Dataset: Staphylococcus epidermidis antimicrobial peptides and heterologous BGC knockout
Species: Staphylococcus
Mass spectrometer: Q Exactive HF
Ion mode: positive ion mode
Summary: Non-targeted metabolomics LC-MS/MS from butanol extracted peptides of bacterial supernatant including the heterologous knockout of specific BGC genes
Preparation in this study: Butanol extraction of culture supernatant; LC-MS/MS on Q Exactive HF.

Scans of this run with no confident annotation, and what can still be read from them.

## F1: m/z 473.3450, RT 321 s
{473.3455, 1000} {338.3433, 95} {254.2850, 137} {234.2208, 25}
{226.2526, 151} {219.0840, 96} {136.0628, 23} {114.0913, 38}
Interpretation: The ion is C24H50NaO7+. This ion alone may not settle the call.

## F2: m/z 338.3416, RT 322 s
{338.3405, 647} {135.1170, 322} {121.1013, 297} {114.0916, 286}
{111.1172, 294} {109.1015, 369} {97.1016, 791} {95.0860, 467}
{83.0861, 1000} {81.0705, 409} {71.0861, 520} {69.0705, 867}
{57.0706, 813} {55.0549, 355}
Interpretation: Small ions: 135.1170 C10H15+, 121.1013 C9H13+, 114.0916 C6H12NO+, 111.1172 C8H15+, 109.1015 C8H13+, 97.1016 C7H13+, 95.0860 C7H11+, 83.0861 C6H11+, 81.0705 C6H9+, 71.0861 C5H11+, 69.0705 C5H9+. No confident formula. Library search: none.

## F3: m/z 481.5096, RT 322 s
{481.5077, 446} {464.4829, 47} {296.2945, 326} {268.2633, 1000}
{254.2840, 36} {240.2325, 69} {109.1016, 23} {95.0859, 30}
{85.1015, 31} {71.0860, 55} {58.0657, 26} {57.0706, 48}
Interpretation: Ion formula probably C31H65N2O+. Confidence 0.76.
Fragment ions: 57.0706 = C4H9+; 71.0860 = C5H11+; 240.2325 = C15H30NO+; 268.2633 = C17H34NO+; 464.4829 = C31H62NO+ (loss of NH3); 481.5077 = C31H65N2O+ precursor

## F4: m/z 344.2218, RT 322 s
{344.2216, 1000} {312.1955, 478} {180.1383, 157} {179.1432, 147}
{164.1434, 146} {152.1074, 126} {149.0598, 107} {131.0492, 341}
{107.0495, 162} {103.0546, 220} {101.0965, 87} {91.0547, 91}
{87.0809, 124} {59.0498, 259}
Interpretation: C21H30NO3+; most likely C21H29NO3 as [M+H]+. No structure assigned. Confidence 0.86.
Fragment ions: 59.0498 = C3H7O+; 87.0809 = C5H11O+; 91.0547 = C7H7+; 101.0965 = C6H13O+; 103.0546 = C8H7+; 107.0495 = C7H7O+; 131.0492 = C9H7O+; 149.0598 = C9H9O2+ (loss of C12H21NO); 152.1074 = C9H14NO+ (loss of C12H16O2); 164.1434 = C11H18N+ (loss of C10H12O3); 179.1432 = C12H19O+ (loss of C9H11NO2); 180.1383 = C11H18NO+ (loss of C10H12O2); 344.2216 = C21H30NO3+ precursor

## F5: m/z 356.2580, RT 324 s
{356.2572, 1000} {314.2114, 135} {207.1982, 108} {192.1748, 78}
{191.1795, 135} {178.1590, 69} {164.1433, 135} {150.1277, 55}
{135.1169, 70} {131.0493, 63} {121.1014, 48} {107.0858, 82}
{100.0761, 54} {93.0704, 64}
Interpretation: Precursor loses C3H6 to 314.2114. Formula candidates: C23H34NO2+ (88% of fragment height). The first would be C23H33NO2 as [M+H]+. Under C23H34NO2+: assigned ions: 314.2114 C20H28NO2+, 192.1748 C13H22N+, 191.1795 C14H23+, 178.1590 C12H20N+, 164.1433 C11H18N+, 150.1277 C10H16N+, 135.1169 C10H15+, 131.0493 C9H7O+, 121.1014 C9H13+, 107.0858 C8H11+, 100.0761 C5H10NO+, 93.0704 C7H9+. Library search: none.

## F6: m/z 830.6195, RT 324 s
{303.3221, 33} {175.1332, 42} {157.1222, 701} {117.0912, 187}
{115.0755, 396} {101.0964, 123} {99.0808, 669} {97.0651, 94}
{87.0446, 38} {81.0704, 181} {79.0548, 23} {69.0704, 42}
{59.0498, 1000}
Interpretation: Ion formula probably C42H88NO14+. Confidence 0.55.
Fragment ions: 59.0498 = C3H7O+; 69.0704 = C5H9+; 81.0704 = C6H9+; 97.0651 = C6H9O+; 99.0808 = C6H11O+; 101.0964 = C6H13O+; 115.0755 = C6H11O2+; 117.0912 = C6H13O2+; 157.1222 = C9H17O2+; 175.1332 = C9H19O3+

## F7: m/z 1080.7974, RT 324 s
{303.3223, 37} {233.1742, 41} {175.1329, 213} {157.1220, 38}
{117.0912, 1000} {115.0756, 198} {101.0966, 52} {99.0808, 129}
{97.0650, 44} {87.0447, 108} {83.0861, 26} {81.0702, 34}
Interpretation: Tentatively CC(O)COC(C)COC(C)COC(C)COC(C)COC(C)COC(C)COC(C)COC(C)COC(C)COC(C)COC(C)COC(C)COC(C)COC(C)COC(C)COC(C)COC(C)CO (C54H110O19, [M+NH4]+). Likely class: Organooxygen compounds. Confidence 0.64.
Candidates for C54H110O19 [M+NH4]+, with the chance of each: CC(O)COC(C)COC(C)COC(C)COC(C)COC(C)COC(C)COC(C)COC(C)COC(C)COC(C)COC(C)COC(C)COC(C)COC(C)COC(C)COC(C)COC(C)CO 64%; not listed 36%
Fragment ions: 87.0447 = C4H7O2+; 97.0650 = C6H9O+; 99.0808 = C6H11O+; 101.0966 = C6H13O+; 115.0756 = C6H11O2+; 117.0912 = C6H13O2+; 175.1329 = C9H19O3+

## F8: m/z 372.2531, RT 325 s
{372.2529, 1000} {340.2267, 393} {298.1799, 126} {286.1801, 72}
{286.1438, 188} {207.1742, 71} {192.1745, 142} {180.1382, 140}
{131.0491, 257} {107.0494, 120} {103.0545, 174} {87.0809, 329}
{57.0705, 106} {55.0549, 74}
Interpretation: C23H34NO3+; most likely C23H33NO3 as [M+H]+. No structure assigned. Confidence 0.87.
Fragment ions: 55.0549 = C4H7+; 57.0705 = C4H9+; 87.0809 = C5H11O+; 103.0545 = C8H7+; 107.0494 = C7H7O+; 131.0491 = C9H7O+; 180.1382 = C11H18NO+ (loss of C12H16O2); 192.1745 = C13H22N+ (loss of C10H12O3); 207.1742 = C14H23O+ (loss of C9H11NO2); 286.1438 = C17H20NO3+ (loss of C6H14); 286.1801 = C18H24NO2+ (loss of C5H10O); 372.2529 = C23H34NO3+ precursor

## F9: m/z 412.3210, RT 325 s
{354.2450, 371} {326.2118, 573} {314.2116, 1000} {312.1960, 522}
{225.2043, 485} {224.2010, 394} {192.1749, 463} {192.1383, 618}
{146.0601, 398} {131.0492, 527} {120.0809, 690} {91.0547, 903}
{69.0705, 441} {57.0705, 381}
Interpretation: Formula candidates: C27H42NO2+ (74% of fragment height). Under C27H42NO2+: fragment formulas: 326.2118 C21H28NO2+, 314.2116 C20H28NO2+, 312.1960 C20H26NO2+, 224.2010 C14H26NO+, 192.1749 C13H22N+, 192.1383 C12H18NO+, 146.0601 C9H8NO+, 131.0492 C9H7O+, 120.0809 C8H10N+, 91.0547 C7H7+, 69.0705 C5H9+, 57.0705 C4H9+. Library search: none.

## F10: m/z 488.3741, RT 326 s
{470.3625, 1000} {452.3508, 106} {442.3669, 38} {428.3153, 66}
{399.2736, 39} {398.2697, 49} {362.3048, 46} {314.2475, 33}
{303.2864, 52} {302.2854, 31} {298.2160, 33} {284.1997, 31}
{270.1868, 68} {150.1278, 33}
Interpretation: Ion formula probably C30H50NO4+.

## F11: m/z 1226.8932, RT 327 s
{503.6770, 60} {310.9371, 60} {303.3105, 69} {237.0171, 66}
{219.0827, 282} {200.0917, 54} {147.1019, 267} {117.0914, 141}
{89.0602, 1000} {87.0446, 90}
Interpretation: Small ions: 147.1019 C7H15O3+, 117.0914 C6H13O2+, 89.0602 C4H9O2+, 87.0446 C4H7O2+. Possible markers: 89.0602 (polyethylene glycol unit). No confident formula. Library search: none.

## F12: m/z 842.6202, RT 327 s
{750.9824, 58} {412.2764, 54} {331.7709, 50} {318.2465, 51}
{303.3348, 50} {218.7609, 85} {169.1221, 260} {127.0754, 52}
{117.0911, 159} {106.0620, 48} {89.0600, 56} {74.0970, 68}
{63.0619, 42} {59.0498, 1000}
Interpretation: Small ions: 127.0754 C7H11O2+, 117.0911 C6H13O2+, 89.0600 C4H9O2+, 74.0970 C4H12N+. No confident formula. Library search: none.

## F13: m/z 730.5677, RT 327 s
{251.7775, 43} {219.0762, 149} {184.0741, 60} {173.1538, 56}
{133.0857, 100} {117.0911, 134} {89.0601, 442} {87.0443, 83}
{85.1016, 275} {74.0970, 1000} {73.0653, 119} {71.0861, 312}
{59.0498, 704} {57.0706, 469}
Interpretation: Ion formula probably C37H80NO12+. This scan alone may not settle the call. Confidence 0.73.
Fragment ions: 57.0706 = C4H9+; 59.0498 = C3H7O+; 71.0861 = C5H11+; 73.0653 = C4H9O+; 85.1016 = C6H13+; 87.0443 = C4H7O2+; 89.0601 = C4H9O2+; 117.0911 = C6H13O2+; 133.0857 = C6H13O3+; 173.1538 = C10H21O2+

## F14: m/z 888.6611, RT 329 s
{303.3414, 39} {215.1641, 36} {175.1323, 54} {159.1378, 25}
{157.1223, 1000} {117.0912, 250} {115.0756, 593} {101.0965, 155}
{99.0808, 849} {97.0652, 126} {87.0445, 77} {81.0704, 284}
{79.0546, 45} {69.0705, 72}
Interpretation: Small ions: 157.1223 C9H17O2+, 117.0912 C6H13O2+, 115.0756 C6H11O2+, 101.0965 C6H13O+, 99.0808 C6H11O+, 97.0652 C6H9O+, 87.0445 C4H7O2+, 81.0704 C6H9+, 69.0705 C5H9+. No confident formula. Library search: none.

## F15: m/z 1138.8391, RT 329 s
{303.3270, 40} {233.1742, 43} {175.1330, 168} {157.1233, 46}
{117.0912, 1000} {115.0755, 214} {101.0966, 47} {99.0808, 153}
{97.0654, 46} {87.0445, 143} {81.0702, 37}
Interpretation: Tentatively CC(O)COC(C)COC(C)COC(C)COC(C)COC(C)COC(C)COC(C)COC(C)COC(C)COC(C)COC(C)COC(C)COC(C)COC(C)COC(C)COC(C)COC(C)COC(C)CO (C57H116O20, [M+NH4]+). Confidence 0.61.
Candidates for C57H116O20 [M+NH4]+, with the chance of each: CC(O)COC(C)COC(C)COC(C)COC(C)COC(C)COC(C)COC(C)COC(C)COC(C)COC(C)COC(C)COC(C)COC(C)COC(C)COC(C)COC(C)COC(C)COC(C)CO 61%; not listed 39%
Fragment ions: 87.0445 = C4H7O2+; 97.0654 = C6H9O+; 99.0808 = C6H11O+; 101.0966 = C6H13O+; 115.0755 = C6H11O2+; 117.0912 = C6H13O2+; 157.1233 = C9H17O2+; 175.1330 = C9H19O3+

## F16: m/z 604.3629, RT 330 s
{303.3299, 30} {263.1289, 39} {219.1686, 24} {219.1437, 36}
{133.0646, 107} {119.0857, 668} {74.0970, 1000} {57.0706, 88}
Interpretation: Small ions: 119.0857 C9H11+, 74.0970 C4H12N+. Formula candidates: C37H50NO6+ (60% of fragment height). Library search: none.

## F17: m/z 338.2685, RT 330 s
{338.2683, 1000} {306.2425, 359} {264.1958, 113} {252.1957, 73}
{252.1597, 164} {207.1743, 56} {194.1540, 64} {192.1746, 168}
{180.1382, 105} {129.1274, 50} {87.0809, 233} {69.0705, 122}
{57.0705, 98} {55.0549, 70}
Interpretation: The ion is C20H36NO3+. Confidence 1.00.
Fragment ions: 55.0549 = C4H7+; 57.0705 = C4H9+; 69.0705 = C5H9+; 87.0809 = C5H11O+; 129.1274 = C8H17O+; 180.1382 = C11H18NO+ (loss of C9H18O2); 192.1746 = C13H22N+ (loss of C7H14O3); 194.1540 = C12H20NO+ (loss of C8H16O2); 207.1743 = C14H23O+ (loss of C6H13NO2); 252.1597 = C14H22NO3+ (loss of C6H14); 252.1957 = C15H26NO2+ (loss of C5H10O); 264.1958 = C16H26NO2+ (loss of C4H10O); 338.2683 = C20H36NO3+ precursor

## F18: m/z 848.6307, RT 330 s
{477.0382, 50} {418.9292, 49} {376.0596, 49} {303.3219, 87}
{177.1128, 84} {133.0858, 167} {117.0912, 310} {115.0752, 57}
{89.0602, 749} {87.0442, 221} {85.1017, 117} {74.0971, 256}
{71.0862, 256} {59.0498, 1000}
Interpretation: Ion formula probably C42H90NO15+. The call may need more than this one scan. Confidence 0.69.
Fragment ions: 59.0498 = C3H7O+; 71.0862 = C5H11+; 85.1017 = C6H13+; 87.0442 = C4H7O2+; 89.0602 = C4H9O2+; 115.0752 = C6H11O2+; 117.0912 = C6H13O2+; 133.0858 = C6H13O3+; 177.1128 = C8H17O4+

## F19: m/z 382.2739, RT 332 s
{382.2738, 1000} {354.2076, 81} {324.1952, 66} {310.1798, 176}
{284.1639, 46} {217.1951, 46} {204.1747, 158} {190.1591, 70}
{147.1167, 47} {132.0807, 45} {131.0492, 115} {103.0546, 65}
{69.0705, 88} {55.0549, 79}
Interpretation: The ion is C25H36NO2+. Confidence 0.98.
Fragment ions: 55.0549 = C4H7+; 69.0705 = C5H9+; 103.0546 = C8H7+; 131.0492 = C9H7O+; 132.0807 = C9H10N+; 147.1167 = C11H15+; 190.1591 = C13H20N+ (loss of C12H16O2); 204.1747 = C14H22N+ (loss of C11H14O2); 217.1951 = C16H25+ (loss of C9H11NO2); 382.2738 = C25H36NO2+ precursor

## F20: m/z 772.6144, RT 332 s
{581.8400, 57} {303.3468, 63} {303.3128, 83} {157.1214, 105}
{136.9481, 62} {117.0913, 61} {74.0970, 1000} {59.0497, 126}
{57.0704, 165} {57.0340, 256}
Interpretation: Ion formula probably C40H86NO12+. The call may need more than this one scan. Confidence 0.63.
Fragment ions: 57.0340 = C3H5O+; 57.0704 = C4H9+; 59.0497 = C3H7O+; 117.0913 = C6H13O2+

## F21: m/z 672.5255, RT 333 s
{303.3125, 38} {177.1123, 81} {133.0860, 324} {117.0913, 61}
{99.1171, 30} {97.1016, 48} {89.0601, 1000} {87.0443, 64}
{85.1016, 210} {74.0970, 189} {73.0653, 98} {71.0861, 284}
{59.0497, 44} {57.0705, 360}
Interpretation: [M+NH4]+ of C34H70O11; a weak lead is CCCCCCCCCCCCCCOCCOCCOCCOCCOCCOCCOCCOCCOCCOCCO or something close to it. Confidence 0.59.
Candidates for C34H70O11 [M+NH4]+, with the chance of each: CCCCCCCCCCCCCCOCCOCCOCCOCCOCCOCCOCCOCCOCCOCCO 59%; not listed 41%
Fragment ions: 57.0705 = C4H9+; 59.0497 = C3H7O+; 71.0861 = C5H11+; 73.0653 = C4H9O+; 85.1016 = C6H13+; 87.0443 = C4H7O2+; 89.0601 = C4H9O2+; 97.1016 = C7H13+; 117.0913 = C6H13O2+; 133.0860 = C6H13O3+; 177.1123 = C8H17O4+

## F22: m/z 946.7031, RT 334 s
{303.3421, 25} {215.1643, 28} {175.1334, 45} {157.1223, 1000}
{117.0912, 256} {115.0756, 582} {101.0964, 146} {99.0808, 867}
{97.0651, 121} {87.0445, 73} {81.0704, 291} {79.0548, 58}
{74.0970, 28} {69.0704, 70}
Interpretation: Ion formula probably C48H100NO16+. Confidence 0.57.
Candidates for C48H96O16 [M+NH4]+, with the chance of each: C=CCOCC(C)OCC(C)OCC(C)OCC(C)OCC(C)OCC(C)OCC(C)OCC(C)OCC(C)OCC(C)OCC(C)OCC(C)OCC(C)OCC(C)OCC(C)O (in silico) 10%; C=CCOC(C)COC(C)COC(C)COC(C)COC(C)COC(C)COC(C)COC(C)COC(C)COC(C)COC(C)COC(C)COC(C)COC(C)COC(C)CO (in silico) 4%; not listed 86%
Fragment ions: 69.0704 = C5H9+; 79.0548 = C6H7+; 81.0704 = C6H9+; 87.0445 = C4H7O2+; 97.0651 = C6H9O+; 99.0808 = C6H11O+; 101.0964 = C6H13O+; 115.0756 = C6H11O2+; 117.0912 = C6H13O2+; 157.1223 = C9H17O2+; 175.1334 = C9H19O3+

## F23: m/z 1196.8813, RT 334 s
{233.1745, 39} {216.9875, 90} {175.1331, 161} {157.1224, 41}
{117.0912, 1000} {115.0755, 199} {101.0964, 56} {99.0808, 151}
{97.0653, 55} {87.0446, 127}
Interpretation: Tentatively CC(O)COC(C)COC(C)COC(C)COC(C)COC(C)COC(C)COC(C)COC(C)COC(C)COC(C)COC(C)COC(C)COC(C)COC(C)COC(C)COC(C)COC(C)COC(C)COC(C)CO (C60H122O21, [M+NH4]+). Confidence 0.65.
Candidates for C60H122O21 [M+NH4]+, with the chance of each: CC(O)COC(C)COC(C)COC(C)COC(C)COC(C)COC(C)COC(C)COC(C)COC(C)COC(C)COC(C)COC(C)COC(C)COC(C)COC(C)COC(C)COC(C)COC(C)COC(C)CO 65%; not listed 35%
Fragment ions: 87.0446 = C4H7O2+; 97.0653 = C6H9O+; 99.0808 = C6H11O+; 101.0964 = C6H13O+; 115.0755 = C6H11O2+; 117.0912 = C6H13O2+; 157.1224 = C9H17O2+; 175.1331 = C9H19O3+

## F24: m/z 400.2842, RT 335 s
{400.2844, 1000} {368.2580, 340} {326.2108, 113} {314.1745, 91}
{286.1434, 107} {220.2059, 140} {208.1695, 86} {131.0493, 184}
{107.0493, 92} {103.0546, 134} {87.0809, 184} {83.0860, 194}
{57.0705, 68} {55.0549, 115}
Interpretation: C25H38NO3+; most likely C25H37NO3 as [M+H]+. No structure assigned. Confidence 0.91.
Fragment ions: 55.0549 = C4H7+; 57.0705 = C4H9+; 83.0860 = C6H11+; 87.0809 = C5H11O+; 103.0546 = C8H7+; 107.0493 = C7H7O+; 131.0493 = C9H7O+; 208.1695 = C13H22NO+ (loss of C12H16O2); 220.2059 = C15H26N+ (loss of C10H12O3); 400.2844 = C25H38NO3+ precursor

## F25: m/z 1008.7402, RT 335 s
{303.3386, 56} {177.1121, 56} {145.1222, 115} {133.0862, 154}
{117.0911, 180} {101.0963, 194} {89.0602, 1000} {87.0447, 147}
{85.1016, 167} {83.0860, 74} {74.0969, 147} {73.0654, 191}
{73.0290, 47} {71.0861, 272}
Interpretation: [M+NH4]+ of C50H102O18; a weak lead is CCCCCCCCCCCCCCCCOCCOCCOCCOCCOCCOCCOCCOCCOCCOCCOCCOCCOCCOCCOCCOCCOCCO or something close to it. Confidence 0.52.
Candidates for C50H102O18 [M+NH4]+, with the chance of each: CCCCCCCCCCCCCCCCOCCOCCOCCOCCOCCOCCOCCOCCOCCOCCOCCOCCOCCOCCOCCOCCOCCO 40%; CCCCCCCCCCCCOCCOCCOCCOCCOCCOCCOCCOCCOCCOCCOCCOCCOCCOCCOCCOCCOCCOCCCC (in silico) 3%; not listed 57%
Fragment ions: 71.0861 = C5H11+; 73.0290 = C3H5O2+; 73.0654 = C4H9O+; 83.0860 = C6H11+; 85.1016 = C6H13+; 87.0447 = C4H7O2+; 89.0602 = C4H9O2+; 101.0963 = C6H13O+; 117.0911 = C6H13O2+; 133.0862 = C6H13O3+; 145.1222 = C8H17O2+; 177.1121 = C8H17O4+

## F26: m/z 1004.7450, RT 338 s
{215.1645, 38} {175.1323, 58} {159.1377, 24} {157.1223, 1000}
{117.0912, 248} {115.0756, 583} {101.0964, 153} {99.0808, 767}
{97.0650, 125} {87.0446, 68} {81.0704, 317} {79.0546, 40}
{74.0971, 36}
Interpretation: Small ions: 157.1223 C9H17O2+, 117.0912 C6H13O2+, 115.0756 C6H11O2+, 101.0964 C6H13O+, 99.0808 C6H11O+, 97.0650 C6H9O+, 87.0446 C4H7O2+, 81.0704 C6H9+. No confident formula. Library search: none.

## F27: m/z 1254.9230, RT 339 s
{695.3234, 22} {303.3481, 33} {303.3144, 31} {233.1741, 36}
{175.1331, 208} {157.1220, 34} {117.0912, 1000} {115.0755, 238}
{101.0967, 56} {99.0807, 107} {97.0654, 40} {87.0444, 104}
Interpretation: [M+NH4]+ of C63H128O22, probably CC(O)COC(C)COC(C)COC(C)COC(C)COC(C)COC(C)COC(C)COC(C)COC(C)COC(C)COC(C)COC(C)COC(C)COC(C)COC(C)COC(C)COC(C)COC(C)COC(C)COC(C)CO. Confidence 0.77.
Candidates for C63H128O22 [M+NH4]+, with the chance of each: CC(O)COC(C)COC(C)COC(C)COC(C)COC(C)COC(C)COC(C)COC(C)COC(C)COC(C)COC(C)COC(C)COC(C)COC(C)COC(C)COC(C)COC(C)COC(C)COC(C)COC(C)CO 77%; not listed 23%
Fragment ions: 87.0444 = C4H7O2+; 97.0654 = C6H9O+; 99.0807 = C6H11O+; 101.0967 = C6H13O+; 115.0755 = C6H11O2+; 117.0912 = C6H13O2+; 175.1331 = C9H19O3+

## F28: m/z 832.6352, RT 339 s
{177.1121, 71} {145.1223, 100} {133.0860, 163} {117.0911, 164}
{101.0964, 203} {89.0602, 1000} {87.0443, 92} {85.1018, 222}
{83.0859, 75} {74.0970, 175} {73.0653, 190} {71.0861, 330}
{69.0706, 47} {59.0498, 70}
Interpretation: [M+NH4]+ of C42H86O14; a weak lead is CCCCCCCCCCCCCCCCOCCOCCOCCOCCOCCOCCOCCOCCOCCOCCOCCOCCOCCO or something close to it. Confidence 0.55.
Candidates for C42H86O14 [M+NH4]+, with the chance of each: CCCCCCCCCCCCCCCCOCCOCCOCCOCCOCCOCCOCCOCCOCCOCCOCCOCCOCCO 55%; not listed 45%
Fragment ions: 59.0498 = C3H7O+; 69.0706 = C5H9+; 71.0861 = C5H11+; 73.0653 = C4H9O+; 83.0859 = C6H11+; 85.1018 = C6H13+; 87.0443 = C4H7O2+; 89.0602 = C4H9O2+; 101.0964 = C6H13O+; 117.0911 = C6H13O2+; 133.0860 = C6H13O3+; 145.1223 = C8H17O2+; 177.1121 = C8H17O4+

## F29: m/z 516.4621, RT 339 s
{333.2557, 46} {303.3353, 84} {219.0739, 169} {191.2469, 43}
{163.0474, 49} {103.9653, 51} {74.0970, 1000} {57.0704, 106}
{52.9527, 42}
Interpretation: Small ions: 74.0970 C4H12N+, 57.0704 C4H9+. Formula candidates: C30H62NO5+ (43% of fragment height). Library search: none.
